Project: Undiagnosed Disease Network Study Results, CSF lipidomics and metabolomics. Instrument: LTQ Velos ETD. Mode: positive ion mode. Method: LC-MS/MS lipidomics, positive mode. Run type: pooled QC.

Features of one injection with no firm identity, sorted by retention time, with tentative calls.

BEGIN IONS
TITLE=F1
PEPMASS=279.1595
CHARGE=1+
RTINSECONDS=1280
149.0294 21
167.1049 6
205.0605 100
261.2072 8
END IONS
Ion formula C16H23O4+; adduct and structure open. A better scan would help confirm this. Much of the strong signal is not assigned to this ion.

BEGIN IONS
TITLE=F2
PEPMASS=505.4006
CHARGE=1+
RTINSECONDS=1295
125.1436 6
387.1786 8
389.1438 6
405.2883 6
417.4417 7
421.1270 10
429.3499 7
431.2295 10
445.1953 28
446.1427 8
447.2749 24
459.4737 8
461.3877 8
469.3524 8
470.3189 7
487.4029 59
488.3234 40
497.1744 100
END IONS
Best ion formula, uncertain: C30H53N2O4+. A better scan would help confirm this.

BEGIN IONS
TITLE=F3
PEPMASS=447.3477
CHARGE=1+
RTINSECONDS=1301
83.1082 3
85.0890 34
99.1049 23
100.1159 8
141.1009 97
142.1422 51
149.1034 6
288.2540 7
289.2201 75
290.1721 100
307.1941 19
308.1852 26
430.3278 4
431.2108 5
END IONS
Best ion formula, uncertain: C28H47O4+. A better scan would help confirm this. Much of the strong signal is not assigned to this ion.

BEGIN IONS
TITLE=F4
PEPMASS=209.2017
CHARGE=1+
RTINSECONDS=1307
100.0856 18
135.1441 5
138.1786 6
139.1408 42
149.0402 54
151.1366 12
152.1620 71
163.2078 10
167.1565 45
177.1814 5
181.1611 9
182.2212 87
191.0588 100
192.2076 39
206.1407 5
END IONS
Ion formula C13H25N2+; adduct and structure open. A better scan would help confirm this.

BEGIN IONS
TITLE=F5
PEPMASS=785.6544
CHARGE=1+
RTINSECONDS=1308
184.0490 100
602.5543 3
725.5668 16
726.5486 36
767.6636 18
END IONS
Best ion formula, uncertain: C45H90N2O6P+.

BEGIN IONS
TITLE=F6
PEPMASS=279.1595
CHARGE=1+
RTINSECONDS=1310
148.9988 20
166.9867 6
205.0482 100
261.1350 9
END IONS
Ion formula C16H23O4+; adduct and structure open. A better scan would help confirm this. Much of the strong signal is not assigned to this ion.

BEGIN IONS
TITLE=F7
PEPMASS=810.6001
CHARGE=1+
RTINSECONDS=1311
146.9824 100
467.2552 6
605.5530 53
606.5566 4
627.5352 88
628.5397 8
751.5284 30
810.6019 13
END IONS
Ion formula C44H86NNaO8P+; adduct and structure open. A better scan would help confirm this. (p = 0.92).
Assigned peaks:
  810.6019 precursor
  751.5284 C41H77NaO8P+
  605.5530 C39H73O4+
  467.2552 C23H41NaO6P+
  146.9824 C2H5NaO4P+

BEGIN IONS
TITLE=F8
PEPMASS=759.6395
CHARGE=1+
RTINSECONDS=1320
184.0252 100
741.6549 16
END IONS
Best ion formula, uncertain: C43H88N2O6P+.

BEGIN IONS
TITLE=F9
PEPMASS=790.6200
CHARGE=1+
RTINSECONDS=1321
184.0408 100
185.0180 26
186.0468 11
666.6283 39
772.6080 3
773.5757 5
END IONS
Best ion formula, uncertain: C47H84NO8+.
Assigned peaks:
  184.0408 C11H6NO2+

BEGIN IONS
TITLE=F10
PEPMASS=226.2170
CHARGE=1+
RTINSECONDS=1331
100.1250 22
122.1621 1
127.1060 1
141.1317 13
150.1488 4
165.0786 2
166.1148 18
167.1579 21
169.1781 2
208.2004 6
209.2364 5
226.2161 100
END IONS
Best ion formula, uncertain: C14H28NO+. A better scan would help confirm this.

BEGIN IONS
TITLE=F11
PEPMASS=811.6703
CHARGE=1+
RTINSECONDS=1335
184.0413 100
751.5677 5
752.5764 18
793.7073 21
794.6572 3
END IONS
Best ion formula, uncertain: C47H92N2O6P+. A better scan would help confirm this.

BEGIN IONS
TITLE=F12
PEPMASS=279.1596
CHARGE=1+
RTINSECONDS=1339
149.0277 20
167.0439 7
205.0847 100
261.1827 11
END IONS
Tentatively Dibutyl phthalate, CCCCOC(=O)c1ccccc1C(=O)OCCCC or a related isomer (C16H22O4, [M+H]+).

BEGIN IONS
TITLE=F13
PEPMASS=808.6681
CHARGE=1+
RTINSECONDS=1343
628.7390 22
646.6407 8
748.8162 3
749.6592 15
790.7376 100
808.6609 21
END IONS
Best ion formula, uncertain: C48H90NO8+. A better scan would help confirm this. Much of the strong signal is not assigned to this ion.

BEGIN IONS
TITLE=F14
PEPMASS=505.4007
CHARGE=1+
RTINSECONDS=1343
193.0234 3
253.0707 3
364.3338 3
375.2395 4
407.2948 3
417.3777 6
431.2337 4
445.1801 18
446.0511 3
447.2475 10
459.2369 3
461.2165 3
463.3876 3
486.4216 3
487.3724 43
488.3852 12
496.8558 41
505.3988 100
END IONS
Best ion formula, uncertain: C30H53N2O4+. A better scan would help confirm this.

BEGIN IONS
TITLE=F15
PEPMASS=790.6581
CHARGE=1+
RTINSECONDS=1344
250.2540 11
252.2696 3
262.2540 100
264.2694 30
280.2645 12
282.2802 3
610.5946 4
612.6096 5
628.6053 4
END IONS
Tentatively the lipid HexCer 42:3;O2 (C48H89NO8, [M+H-H2O]+). (p = 0.57).
Assigned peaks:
  612.6096 C42H78NO+
  280.2645 C18H34NO+
  264.2694 C18H34N+
  262.2540 C18H32N+
  250.2540 C17H32N+

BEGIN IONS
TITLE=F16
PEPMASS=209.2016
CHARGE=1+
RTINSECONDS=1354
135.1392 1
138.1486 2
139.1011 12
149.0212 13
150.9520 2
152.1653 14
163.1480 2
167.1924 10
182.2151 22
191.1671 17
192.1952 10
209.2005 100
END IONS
Ion formula C13H25N2+; adduct and structure open. A better scan would help confirm this.

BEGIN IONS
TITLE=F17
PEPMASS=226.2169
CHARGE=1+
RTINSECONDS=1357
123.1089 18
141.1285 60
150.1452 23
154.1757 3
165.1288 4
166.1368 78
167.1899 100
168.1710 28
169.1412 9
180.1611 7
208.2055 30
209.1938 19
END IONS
Best ion formula, uncertain: C14H28NO+. A better scan would help confirm this.

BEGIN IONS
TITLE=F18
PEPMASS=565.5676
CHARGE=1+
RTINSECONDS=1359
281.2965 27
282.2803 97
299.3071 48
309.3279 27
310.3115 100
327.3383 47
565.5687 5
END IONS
[M+H]+ of C36H72N2O2; probably N-[2-(hexadecanoylamino)ethyl]octadecanamide, CCCCCCCCCCCCCCCCCC(=O)NCCNC(=O)CCCCCCCCCCCCCCC or a near isomer. Likely class: Fatty Acyls. (p = 0.73).
Assigned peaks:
  565.5687 precursor
  327.3383 C20H43N2O+
  310.3115 C20H40NO+
  309.3279 C20H41N2+
  299.3071 C18H39N2O+
  282.2803 C18H36NO+
  281.2965 C18H37N2+
Candidates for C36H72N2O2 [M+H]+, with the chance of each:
  N-[2-(hexadecanoylamino)ethyl]octadecanamide, CCCCCCCCCCCCCCCCCC(=O)NCCNC(=O)CCCCCCCCCCCCCCC: 0.73
  other: 0.27

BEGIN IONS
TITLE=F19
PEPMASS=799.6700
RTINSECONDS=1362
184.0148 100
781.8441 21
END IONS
Ion formula C46H92N2O6P+; adduct and structure open. A better scan would help confirm this.

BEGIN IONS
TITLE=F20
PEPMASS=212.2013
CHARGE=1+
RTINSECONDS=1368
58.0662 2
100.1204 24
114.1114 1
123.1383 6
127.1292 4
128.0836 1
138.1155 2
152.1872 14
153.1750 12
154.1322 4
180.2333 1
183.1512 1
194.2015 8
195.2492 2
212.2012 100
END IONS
Best ion formula, uncertain: C13H26NO+. A better scan would help confirm this.

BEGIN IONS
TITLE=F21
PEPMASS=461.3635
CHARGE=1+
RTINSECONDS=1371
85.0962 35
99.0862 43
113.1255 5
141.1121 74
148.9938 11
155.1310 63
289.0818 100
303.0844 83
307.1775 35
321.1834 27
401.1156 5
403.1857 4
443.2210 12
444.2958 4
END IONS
Ion formula C29H49O4+; adduct and structure open. A better scan would help confirm this. Much of the strong signal is not assigned to this ion.

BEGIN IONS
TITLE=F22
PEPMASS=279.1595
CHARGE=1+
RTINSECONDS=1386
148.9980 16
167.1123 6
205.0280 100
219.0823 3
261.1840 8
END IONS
Ion formula C16H23O4+; adduct and structure open. A better scan would help confirm this. Much of the strong signal is not assigned to this ion.

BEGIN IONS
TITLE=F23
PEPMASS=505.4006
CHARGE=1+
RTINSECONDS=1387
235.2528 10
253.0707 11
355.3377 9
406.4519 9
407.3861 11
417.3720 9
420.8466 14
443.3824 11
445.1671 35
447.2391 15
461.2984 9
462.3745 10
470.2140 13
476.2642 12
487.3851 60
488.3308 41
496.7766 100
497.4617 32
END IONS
Best ion formula, uncertain: C30H53N2O4+. A better scan would help confirm this.

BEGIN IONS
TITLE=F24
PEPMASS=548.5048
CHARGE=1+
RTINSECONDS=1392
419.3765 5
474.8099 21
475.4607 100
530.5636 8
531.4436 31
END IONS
Ion formula C35H66NO3+; adduct and structure open. A better scan would help confirm this. Much of the strong signal is not assigned to this ion.

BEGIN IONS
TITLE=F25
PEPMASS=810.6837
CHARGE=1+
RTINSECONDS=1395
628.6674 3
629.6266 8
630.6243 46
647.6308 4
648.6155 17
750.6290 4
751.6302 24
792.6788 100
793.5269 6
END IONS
Best ion formula, uncertain: C48H92NO8+. A better scan would help confirm this.
